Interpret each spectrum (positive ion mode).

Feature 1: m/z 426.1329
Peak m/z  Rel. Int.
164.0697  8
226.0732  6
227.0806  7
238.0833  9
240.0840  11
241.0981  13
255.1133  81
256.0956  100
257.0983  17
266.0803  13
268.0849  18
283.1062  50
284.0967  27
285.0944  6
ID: Ranked ion formulas (unconfirmed): C18H24N3O7S+, score 0.12; C20H25ClNO7+, score 0.10. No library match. Eluted at 2.9 min.

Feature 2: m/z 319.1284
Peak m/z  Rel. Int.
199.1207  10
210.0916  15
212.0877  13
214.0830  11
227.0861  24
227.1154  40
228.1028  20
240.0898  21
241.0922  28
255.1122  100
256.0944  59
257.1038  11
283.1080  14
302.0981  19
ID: Ion C16H19N2O5+, likely [M+H]+ of C16H18N2O5; structure open. Eluted at 3.4 min.
Peak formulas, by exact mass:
  283.1080 C16H15N2O3+ loss of 2 H2O
  256.0944 C15H14NO3+ loss of CH5NO2
  255.1122 C15H15N2O2+ loss of CH2O2 + H2O
  228.1028 C14H14NO2+ loss of C2H5NO3
  227.1154 C14H15N2O+ loss of C2H4O4
  210.0916 C14H12NO+
  199.1207 C13H15N2+

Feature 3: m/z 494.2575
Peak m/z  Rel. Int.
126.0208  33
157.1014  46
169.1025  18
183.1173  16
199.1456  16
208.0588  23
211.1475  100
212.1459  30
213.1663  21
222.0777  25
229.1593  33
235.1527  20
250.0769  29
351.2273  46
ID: Tentative composition C26H40NO6S+. A better scan would help confirm this. Eluted at 3.8 min.
Peak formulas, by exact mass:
  222.0777 C8H16NO4S+
  213.1663 C13H25S+
  212.1459 C12H22NS+
  211.1475 C16H19+
  208.0588 C10H10NO4+
  183.1173 C14H15+
  169.1025 C10H17S+
  157.1014 C12H13+
  126.0208 C2H8NO3S+

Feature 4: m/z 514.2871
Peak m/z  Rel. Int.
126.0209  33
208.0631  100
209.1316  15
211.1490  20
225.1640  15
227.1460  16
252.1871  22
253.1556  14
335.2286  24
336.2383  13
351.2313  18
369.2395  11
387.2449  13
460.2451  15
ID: Ion formula C26H44NO7S+; adduct and structure open. A better scan would help confirm this. Eluted at 3.9 min.
Peak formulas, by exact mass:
  369.2395 C24H33O3+
  336.2383 C16H34NO6+
  253.1556 C18H21O+
  227.1460 C13H23OS+
  225.1640 C17H21+
  209.1316 C16H17+
  208.0631 C7H14NO4S+
  126.0209 C2H8NO3S+
Candidates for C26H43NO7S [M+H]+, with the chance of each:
  CC(CCC(=O)NCCS(=O)(=O)O)C1CCC2C3C(=CC(O)C12C)C1(C)CCC(O)CC1CC3O 0.22
  CC(CCC(=O)NCCS(=O)(=O)O)C1CCC23C4C(CC(O)C12C)C1(C)CCC(O)CC1CC43O 0.04
  something else 0.74

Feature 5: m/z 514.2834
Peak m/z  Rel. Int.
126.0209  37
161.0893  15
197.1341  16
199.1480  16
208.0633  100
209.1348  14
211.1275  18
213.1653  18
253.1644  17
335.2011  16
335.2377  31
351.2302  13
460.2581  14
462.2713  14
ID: Ion C26H44NO7S+, likely [M+H]+ of C26H43NO7S; structure open. Eluted at 4.0 min.
Peak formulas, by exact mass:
  351.2302 C24H31O2+
  253.1644 C11H25O6+
  213.1653 C13H25S+
  209.1348 C13H21S+
  208.0633 C7H14NO4S+
  199.1480 C15H19+
  197.1341 C12H21S+
  126.0209 C2H8NO3S+
Candidates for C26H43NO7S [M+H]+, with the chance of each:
  CC(CCC(=O)NCCS(=O)(=O)O)C1C(O)CC2C3C(O)CC4CC(=O)CCC4(C)C3CCC21C (in silico) 0.18
  7-oxo-taurodeoxycholate, CC(CCC(=O)NCCS(=O)(=O)O)C1CCC2C3C(=O)CC4CC(O)CCC4(C)C3CC(O)C12C 0.09
  something else 0.73

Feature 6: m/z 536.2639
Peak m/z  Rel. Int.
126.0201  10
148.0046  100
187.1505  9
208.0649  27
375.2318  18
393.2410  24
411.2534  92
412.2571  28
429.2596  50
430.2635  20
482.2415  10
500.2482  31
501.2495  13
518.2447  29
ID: Ion C26H43NNaO7S+, likely [M+Na]+ of C26H43NO7S; structure open. Class: Steroids and steroid derivatives. Eluted at 4.1 min.
Peak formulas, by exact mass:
  208.0649 C7H14NO4S+
  187.1505 C11H23S+
  126.0201 C2H8NO3S+
Candidates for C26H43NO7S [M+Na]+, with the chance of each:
  7-oxo-taurodeoxycholate, CC(CCC(=O)NCCS(=O)(=O)O)C1CCC2C3C(=O)CC4CC(O)CCC4(C)C3CC(O)C12C 0.26
  something else 0.74

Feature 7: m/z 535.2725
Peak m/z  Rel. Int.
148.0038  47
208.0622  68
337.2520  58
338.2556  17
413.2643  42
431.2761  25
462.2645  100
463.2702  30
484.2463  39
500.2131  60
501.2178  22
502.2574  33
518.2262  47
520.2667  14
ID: Tentative composition C27H44NaO7S+. This ion alone may not settle the call. Eluted at 4.3 min.

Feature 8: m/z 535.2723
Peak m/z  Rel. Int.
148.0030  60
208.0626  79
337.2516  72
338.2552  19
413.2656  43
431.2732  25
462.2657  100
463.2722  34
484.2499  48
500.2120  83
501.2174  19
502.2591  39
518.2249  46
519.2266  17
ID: Tentative composition C27H44NaO7S+. This ion alone may not settle the call. Eluted at 4.3 min.

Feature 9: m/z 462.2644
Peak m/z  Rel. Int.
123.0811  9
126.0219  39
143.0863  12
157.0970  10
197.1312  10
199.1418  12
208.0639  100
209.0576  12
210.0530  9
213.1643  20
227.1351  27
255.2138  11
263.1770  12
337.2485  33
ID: Tentative composition C26H40NO4S+. Eluted at 4.4 min.
Peak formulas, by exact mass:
  337.2485 C24H33O+
  263.1770 C20H23+
  255.2138 C16H31S+
  213.1643 C16H21+
  210.0530 C13H8NO2+
  209.0576 C14H9O2+
  208.0639 C7H14NO4S+
  197.1312 C15H17+
  143.0863 C11H11+
  126.0219 C2H8NO3S+
  123.0811 C8H11O+

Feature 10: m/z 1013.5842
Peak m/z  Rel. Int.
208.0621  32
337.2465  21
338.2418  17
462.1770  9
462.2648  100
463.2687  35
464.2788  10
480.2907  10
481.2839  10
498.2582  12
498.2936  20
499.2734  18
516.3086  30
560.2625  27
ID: Tentative composition C52H89N2O13S2+. This ion alone may not settle the call. Eluted at 4.4 min.
Peak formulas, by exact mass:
  560.2625 C30H42NO7S+
  337.2465 C19H33N2O3+
  208.0621 C7H14NO4S+

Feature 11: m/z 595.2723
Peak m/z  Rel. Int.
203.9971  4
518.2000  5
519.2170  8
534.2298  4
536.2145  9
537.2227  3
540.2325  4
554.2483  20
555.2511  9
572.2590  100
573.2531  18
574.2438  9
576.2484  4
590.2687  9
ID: Tentative composition C29H48KO8S+. This ion alone may not settle the call. Much of the strong signal is not assigned to this ion. Eluted at 4.5 min.

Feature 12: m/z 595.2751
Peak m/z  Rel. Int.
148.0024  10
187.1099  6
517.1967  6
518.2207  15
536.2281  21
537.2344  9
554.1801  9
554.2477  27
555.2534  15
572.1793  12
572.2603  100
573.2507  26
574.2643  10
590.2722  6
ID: Tentative composition C28H48KN2O7S+. This ion alone may not settle the call. Much of the strong signal is not assigned to this ion. Eluted at 4.5 min.

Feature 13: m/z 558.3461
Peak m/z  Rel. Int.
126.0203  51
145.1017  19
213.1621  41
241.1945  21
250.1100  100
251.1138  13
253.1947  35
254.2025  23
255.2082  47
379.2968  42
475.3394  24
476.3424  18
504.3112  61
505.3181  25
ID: [M+H]+ of C29H51NO7S; a weak lead is CC(CCCC(C)C1CCC2C3C(O)CC4CC(O)CCC4(C)C3CC(O)C12C)C(=O)NCCS(=O)(=O)O or something close to it. Eluted at 4.9 min.
Peak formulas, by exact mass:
  505.3181 C26H49O7S+ loss of C3H3N
  504.3112 C29H46NO4S+ loss of 3 H2O
  476.3424 C25H50NO5S+ loss of C4H2O2
  379.2968 C27H39O+
  255.2082 C19H27+
  253.1947 C19H25+
  250.1100 C10H20NO4S+
  241.1945 C18H25+
  213.1621 C16H21+
  145.1017 C11H13+
  126.0203 C2H8NO3S+
Candidates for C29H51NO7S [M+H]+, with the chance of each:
  CC(CCCC(C)C1CCC2C3C(O)CC4CC(O)CCC4(C)C3CC(O)C12C)C(=O)NCCS(=O)(=O)O 0.27
  CC(CCCC(C)C1C(O)CC2C3C(O)CC4CC(O)CCC4(C)C3CCC21C)C(=O)NCCS(=O)(=O)O (in silico) 0.06
  CC(CCCC(C)C1CCC2C3C(O)CC4CC(O)CC(O)C4(C)C3CCC12C)C(=O)NCCS(=O)(=O)O 0.05
  something else 0.62

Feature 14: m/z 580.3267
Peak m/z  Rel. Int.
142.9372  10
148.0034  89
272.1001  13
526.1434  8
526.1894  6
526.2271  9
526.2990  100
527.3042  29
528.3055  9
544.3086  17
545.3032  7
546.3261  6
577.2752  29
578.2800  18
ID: Ion C29H51NNaO7S+, likely [M+Na]+ of C29H51NO7S; structure open. Class: Steroids and steroid derivatives. Eluted at 4.9 min.

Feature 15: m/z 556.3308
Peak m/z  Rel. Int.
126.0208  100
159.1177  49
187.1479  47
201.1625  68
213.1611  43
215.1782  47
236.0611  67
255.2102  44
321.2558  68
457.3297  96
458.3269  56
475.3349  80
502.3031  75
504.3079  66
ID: Ion C29H50NO7S+, likely [M+H]+ of C29H49NO7S; structure open. Eluted at 5.0 min.
Peak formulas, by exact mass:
  255.2102 C19H27+
  215.1782 C16H23+
  213.1611 C16H21+
  201.1625 C15H21+
  187.1479 C14H19+
  159.1177 C12H15+
  126.0208 C2H8NO3S+
Candidates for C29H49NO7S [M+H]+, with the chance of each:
  CC(C(=O)CCC(C)C1CCC2C3C(O)CC4CC(O)CCC4(C)C3CCC12C)C(=O)NCCS(=O)(=O)O (in silico) 0.23
  something else 0.77

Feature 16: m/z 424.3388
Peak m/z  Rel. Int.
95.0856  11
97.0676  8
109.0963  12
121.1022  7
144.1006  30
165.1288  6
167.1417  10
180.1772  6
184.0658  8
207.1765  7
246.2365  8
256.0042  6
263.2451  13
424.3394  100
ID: Tentative composition C25H46NO4+. A better scan would help confirm this. Eluted at 6.0 min.

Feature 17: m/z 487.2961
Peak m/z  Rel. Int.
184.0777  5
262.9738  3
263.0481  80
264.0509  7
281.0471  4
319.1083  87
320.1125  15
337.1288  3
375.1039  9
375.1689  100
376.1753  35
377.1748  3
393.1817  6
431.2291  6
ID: Tentatively CC(C)(C)c1cc2c(c(C(C)(C)C)c1)OP(=O)(O)Oc1c(cc(C(C)(C)C)cc1C(C)(C)C)C2 (C29H43O4P, [M+H]+). Eluted at 7.1 min.
Peak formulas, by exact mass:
  431.2291 C25H36O4P+ loss of C4H8
  375.1689 C21H28O4P+
  319.1083 C17H20O4P+
Candidates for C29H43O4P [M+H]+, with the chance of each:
  CC(C)(C)c1cc2c(c(C(C)(C)C)c1)OP(=O)(O)Oc1c(cc(C(C)(C)C)cc1C(C)(C)C)C2 0.52
  CC(C)(C)c1ccc2c(C(C)(C)C)c1Cc1c(C(C)(C)C)ccc(c1C(C)(C)C)OP(=O)(O)O2 0.04
  COP1(=O)Oc2c(cc(C(C)(C)C)cc2C(C)(C)C)-c2cc(C(C)(C)C)cc(C(C)(C)C)c2O1 0.04
  CC(C)(C)c1cc2c(c(C(C)(C)C)c1)Cc1c(cc(C(C)(C)C)cc1C(C)(C)C)OP(=O)(O)O2 0.04
  something else 0.36

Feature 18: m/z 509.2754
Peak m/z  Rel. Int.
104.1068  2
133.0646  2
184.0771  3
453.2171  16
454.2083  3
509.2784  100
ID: Tentatively CC(C)(C)c1cc2c(c(C(C)(C)C)c1)OP(=O)(O)Oc1c(cc(C(C)(C)C)cc1C(C)(C)C)C2 (C29H43O4P, [M+Na]+). This ion alone may not settle the call. Eluted at 7.1 min.
Peak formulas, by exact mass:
  509.2784 C29H43NaO4P+ precursor
  453.2171 C25H35NaO4P+ loss of C4H8
  133.0646 C9H9O+

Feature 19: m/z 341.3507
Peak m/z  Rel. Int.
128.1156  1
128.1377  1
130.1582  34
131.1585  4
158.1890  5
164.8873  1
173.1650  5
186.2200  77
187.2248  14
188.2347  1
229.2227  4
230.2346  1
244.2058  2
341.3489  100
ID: [M+H]+ of C21H44N2O; probably 1-dodecyl-3-octylurea, CCCCCCCCCCCCNC(=O)NCCCCCCCC or a near isomer. Class: Organic carbonic acids and derivatives. Eluted at 7.9 min.
Peak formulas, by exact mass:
  341.3489 C21H45N2O+ precursor
  186.2200 C12H28N+
  173.1650 C9H21N2O+
  158.1890 C10H24N+
  130.1582 C8H20N+
Candidates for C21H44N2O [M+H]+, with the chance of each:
  1-dodecyl-3-octylurea, CCCCCCCCCCCCNC(=O)NCCCCCCCC 0.74
  1-dodecyl-3-(2,2,3,3-tetramethylbutyl)urea, CCCCCCCCCCCCNC(=O)NCC(C)(C)C(C)(C)C 0.03
  something else 0.23

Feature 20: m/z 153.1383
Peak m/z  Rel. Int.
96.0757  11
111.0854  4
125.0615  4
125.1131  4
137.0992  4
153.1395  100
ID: Tentative composition C9H17N2+. Eluted at 8.6 min.

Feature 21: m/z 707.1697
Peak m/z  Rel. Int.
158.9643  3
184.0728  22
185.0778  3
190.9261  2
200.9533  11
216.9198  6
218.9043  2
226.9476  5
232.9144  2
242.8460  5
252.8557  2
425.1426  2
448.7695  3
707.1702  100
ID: Likely siloxane background ion. A better scan would help confirm this. Eluted at 8.6 min.

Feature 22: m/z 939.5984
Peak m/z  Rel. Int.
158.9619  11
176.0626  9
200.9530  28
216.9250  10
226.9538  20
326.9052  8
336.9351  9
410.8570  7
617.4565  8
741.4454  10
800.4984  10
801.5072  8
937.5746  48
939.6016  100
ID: Tentative composition C51H88O13P+. A better scan would help confirm this. Eluted at 8.7 min.

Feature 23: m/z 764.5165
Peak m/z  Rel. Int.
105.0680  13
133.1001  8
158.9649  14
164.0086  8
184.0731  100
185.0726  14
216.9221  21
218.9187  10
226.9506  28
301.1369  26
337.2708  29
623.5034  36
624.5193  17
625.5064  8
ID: Tentative composition C43H75NO8P+. Eluted at 8.8 min.
Peak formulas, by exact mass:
  623.5034 C41H67O4+
  337.2708 C21H37O3+
  184.0731 C5H15NO4P+
  133.1001 C10H13+
  105.0680 C8H9+

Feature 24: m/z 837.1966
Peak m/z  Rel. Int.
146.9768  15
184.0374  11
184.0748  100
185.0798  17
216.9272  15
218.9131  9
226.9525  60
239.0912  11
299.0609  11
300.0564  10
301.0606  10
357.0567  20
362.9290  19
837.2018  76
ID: Likely siloxane background ion. A better scan would help confirm this. Eluted at 8.9 min.

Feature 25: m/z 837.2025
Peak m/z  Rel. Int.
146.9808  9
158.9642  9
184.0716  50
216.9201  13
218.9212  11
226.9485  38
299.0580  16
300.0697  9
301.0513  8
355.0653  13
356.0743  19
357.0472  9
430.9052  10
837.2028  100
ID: Likely siloxane background ion. A better scan would help confirm this. Eluted at 9.0 min.

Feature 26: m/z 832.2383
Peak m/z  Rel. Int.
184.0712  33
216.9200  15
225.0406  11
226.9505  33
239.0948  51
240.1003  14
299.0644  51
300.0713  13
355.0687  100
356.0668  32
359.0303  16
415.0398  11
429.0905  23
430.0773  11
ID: Likely siloxane background ion. A better scan would help confirm this. Eluted at 9.0 min.

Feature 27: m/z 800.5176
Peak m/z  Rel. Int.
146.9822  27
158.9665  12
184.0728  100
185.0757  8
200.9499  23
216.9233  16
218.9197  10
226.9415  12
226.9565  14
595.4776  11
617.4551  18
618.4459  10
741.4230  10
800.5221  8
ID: Tentatively the lipid PC 38:8;O (C46H76NO9P, [M+H-H2O]+). Eluted at 9.0 min.
Peak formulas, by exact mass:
  800.5221 C46H75NO8P+ precursor
  184.0728 C5H15NO4P+
  146.9822 C4H4O4P+

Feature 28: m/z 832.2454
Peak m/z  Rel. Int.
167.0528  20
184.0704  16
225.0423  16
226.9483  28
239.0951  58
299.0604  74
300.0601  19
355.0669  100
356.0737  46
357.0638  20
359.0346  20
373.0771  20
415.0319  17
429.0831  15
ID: Likely siloxane background ion. Eluted at 9.0 min.

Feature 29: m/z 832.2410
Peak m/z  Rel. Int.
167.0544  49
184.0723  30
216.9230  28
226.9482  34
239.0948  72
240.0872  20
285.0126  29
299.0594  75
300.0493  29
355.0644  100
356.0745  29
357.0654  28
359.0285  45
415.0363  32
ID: Likely siloxane background ion. Eluted at 9.1 min.

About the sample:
Source given for the study: animalia
Mass spectrometer: maXis
Preparation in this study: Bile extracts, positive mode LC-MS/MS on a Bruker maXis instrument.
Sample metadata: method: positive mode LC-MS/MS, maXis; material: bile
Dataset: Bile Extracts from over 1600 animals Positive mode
